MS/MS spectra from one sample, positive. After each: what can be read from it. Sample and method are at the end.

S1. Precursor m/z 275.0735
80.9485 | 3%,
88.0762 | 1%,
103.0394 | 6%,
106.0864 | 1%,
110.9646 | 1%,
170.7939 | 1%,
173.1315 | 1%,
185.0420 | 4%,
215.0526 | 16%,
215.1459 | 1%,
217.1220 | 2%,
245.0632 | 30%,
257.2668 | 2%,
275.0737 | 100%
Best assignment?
Ion formula probably C9H16NaO8+. Estimated probability 0.62. Retention time: 10.0 min.
Ranked candidates for C9H16O8 [M+Na]+: 18% acetyloxymethoxymethoxymethoxymethoxymethyl acetate, CC(=O)OCOCOCOCOCOC(C)=O; 82% something else
Peak formulas, by exact mass: 103.0394 = C4H7O3+; 185.0420 = C6H10NaO5+; 215.0526 = C7H12NaO6+; 245.0632 = C8H14NaO7+; 275.0737 = C9H16NaO8+ (precursor)

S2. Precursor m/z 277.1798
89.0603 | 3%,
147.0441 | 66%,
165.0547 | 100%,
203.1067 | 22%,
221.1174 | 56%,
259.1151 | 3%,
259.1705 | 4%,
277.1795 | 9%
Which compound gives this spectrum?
[M+H]+ of C17H24O3; best candidate, uncertain: 3,5-Di-tert-butyl-4-hydroxycinnamic acid, (E)-, CC(C)(C)c1cc(C=CC(=O)O)cc(C(C)(C)C)c1O. Class: Cinnamic acids and derivatives. Estimated probability 0.70. Retention time: 10.0 min.
Ranked candidates for C17H24O3 [M+H]+: 70% 3,5-Di-tert-butyl-4-hydroxycinnamic acid, (E)-, CC(C)(C)c1cc(C=CC(=O)O)cc(C(C)(C)C)c1O; 4% 6,8-ditert-butyl-2-hydroxy-2,3-dihydrochromen-4-one, CC(C)(C)c1cc2c(c(C(C)(C)C)c1)OC(O)CC2=O; 26% something else
Peak formulas, by exact mass: 147.0441 = C9H7O2+; 165.0547 = C9H9O3+; 203.1067 = C13H15O2+; 221.1174 = C13H17O3+; 277.1795 = C17H25O3+ (precursor)

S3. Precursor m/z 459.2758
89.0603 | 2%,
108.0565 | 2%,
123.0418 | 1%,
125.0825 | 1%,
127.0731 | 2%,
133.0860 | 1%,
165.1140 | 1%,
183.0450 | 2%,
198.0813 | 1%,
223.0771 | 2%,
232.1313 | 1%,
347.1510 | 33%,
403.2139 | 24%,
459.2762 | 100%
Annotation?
Precursor loses C4H8 to 403.2139. Small ions: 89.0603 C4H9O2+. Retention time: 10.1 min.

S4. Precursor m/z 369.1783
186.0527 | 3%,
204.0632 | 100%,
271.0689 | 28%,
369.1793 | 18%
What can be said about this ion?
No confident match or formula. Retention time: 10.1 min.

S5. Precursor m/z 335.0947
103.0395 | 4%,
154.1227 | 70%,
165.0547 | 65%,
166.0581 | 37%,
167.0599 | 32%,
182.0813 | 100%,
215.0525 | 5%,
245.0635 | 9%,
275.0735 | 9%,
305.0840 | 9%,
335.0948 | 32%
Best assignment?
Ion formula probably C11H20NaO10+. This scan alone may not settle the call. Much of the strong signal is not assigned to this ion. Retention time: 10.1 min.

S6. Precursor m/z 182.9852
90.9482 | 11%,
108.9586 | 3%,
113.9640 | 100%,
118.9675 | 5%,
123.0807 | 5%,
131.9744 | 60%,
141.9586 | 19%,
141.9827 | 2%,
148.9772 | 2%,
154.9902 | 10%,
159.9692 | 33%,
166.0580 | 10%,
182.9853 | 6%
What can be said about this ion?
Likely inorganic or metal-containing ion. Estimated probability 0.80. Retention time: 10.1 min.

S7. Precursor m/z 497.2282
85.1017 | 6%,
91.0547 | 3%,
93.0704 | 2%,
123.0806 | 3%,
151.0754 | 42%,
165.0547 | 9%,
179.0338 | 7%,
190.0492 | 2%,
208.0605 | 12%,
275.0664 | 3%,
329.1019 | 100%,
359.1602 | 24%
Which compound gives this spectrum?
Ion formula probably C27H33N2O7+. Retention time: 10.2 min.

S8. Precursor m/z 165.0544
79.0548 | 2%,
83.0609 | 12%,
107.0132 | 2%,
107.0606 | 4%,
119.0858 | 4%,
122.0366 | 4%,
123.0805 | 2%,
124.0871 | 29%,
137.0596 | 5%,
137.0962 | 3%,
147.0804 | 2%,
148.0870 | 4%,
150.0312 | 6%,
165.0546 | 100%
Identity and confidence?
Ion formula C9H9O3+; adduct and structure open. Retention time: 10.2 min.

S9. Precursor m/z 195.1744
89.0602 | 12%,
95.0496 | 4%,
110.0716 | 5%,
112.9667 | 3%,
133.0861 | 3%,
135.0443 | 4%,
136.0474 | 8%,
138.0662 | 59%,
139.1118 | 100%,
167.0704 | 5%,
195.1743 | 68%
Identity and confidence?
Ion C13H23O+, likely [M+H]+ of C13H22O; structure open. Estimated probability 0.84. Retention time: 10.2 min.
Peak formulas, by exact mass: 139.1118 = C9H15O+; 195.1743 = C13H23O+ (precursor)

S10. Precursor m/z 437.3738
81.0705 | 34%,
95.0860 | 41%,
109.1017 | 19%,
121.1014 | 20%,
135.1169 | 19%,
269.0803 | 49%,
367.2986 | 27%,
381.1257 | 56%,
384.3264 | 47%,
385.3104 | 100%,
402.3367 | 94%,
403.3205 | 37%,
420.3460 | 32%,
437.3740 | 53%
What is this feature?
Small ions: 135.1169 C10H15+, 121.1014 C9H13+, 109.1017 C8H13+, 95.0860 C7H11+, 81.0705 C6H9+. Retention time: 10.3 min.

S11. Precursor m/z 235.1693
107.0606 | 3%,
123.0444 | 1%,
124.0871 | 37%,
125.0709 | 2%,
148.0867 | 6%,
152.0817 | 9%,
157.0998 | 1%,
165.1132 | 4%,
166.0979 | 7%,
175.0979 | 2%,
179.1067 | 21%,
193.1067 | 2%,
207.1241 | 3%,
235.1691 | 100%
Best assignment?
Ion C15H23O2+, likely [M+H]+ of C15H22O2; structure open. Retention time: 10.3 min.

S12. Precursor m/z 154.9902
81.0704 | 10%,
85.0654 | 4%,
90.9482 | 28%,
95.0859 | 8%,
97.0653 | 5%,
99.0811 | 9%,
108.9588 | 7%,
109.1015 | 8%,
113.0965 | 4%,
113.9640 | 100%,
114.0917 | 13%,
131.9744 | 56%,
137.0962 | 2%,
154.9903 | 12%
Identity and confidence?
Reads as iron adduct ion (FeC4H7N2O+). Estimated probability 0.92. Retention time: 10.4 min.

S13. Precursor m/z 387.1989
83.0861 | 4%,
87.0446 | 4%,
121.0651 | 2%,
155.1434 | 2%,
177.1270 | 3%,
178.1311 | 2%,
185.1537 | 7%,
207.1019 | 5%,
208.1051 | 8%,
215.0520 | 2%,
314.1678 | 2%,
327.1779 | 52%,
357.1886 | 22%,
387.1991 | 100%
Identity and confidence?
Ion formula probably C17H32NaO8+. Retention time: 10.4 min.

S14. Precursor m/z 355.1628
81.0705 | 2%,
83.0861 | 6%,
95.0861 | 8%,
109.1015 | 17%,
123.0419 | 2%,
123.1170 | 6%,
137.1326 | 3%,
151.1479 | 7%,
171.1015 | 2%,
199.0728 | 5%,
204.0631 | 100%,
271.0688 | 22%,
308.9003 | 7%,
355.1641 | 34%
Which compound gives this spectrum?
[M+Na]+ of C18H24N2O4, probably Isoxaben, CCC(C)(CC)c1cc(NC(=O)c2c(OC)cccc2OC)on1. Estimated probability 0.72. Retention time: 10.4 min.
Ranked candidates for C18H24N2O4 [M+Na]+: 72% Isoxaben, CCC(C)(CC)c1cc(NC(=O)c2c(OC)cccc2OC)on1; 3% 10-(2-cyanoprop-2-enoyloxy)decyl 2-cyanoprop-2-enoate, C=C(C#N)C(=O)OCCCCCCCCCCOC(=O)C(=C)C#N; 25% something else
Peak formulas, by exact mass: 83.0861 = C6H11+; 95.0861 = C7H11+; 109.1015 = C8H13+; 123.1170 = C9H15+; 151.1479 = C11H19+; 204.0631 = C9H11NNaO3+; 271.0688 = C12H12N2NaO4+; 355.1641 = C18H24N2NaO4+ (precursor)

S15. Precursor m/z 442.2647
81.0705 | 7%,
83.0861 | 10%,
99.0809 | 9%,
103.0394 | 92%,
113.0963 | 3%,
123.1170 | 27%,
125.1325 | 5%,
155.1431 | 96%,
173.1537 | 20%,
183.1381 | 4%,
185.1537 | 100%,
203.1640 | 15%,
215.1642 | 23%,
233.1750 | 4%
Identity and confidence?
Ion C19H40NO10+, likely [M+NH4]+ of C19H36O10; structure open. Estimated probability 0.86. Retention time: 10.4 min.
Peak formulas, by exact mass: 81.0705 = C6H9+; 83.0861 = C6H11+; 99.0809 = C6H11O+; 103.0394 = C4H7O3+; 123.1170 = C9H15+; 125.1325 = C9H17+; 155.1431 = C10H19O+; 173.1537 = C10H21O2+; 185.1537 = C11H21O2+; 203.1640 = C11H23O3+; 215.1642 = C12H23O3+; 233.1750 = C12H25O4+
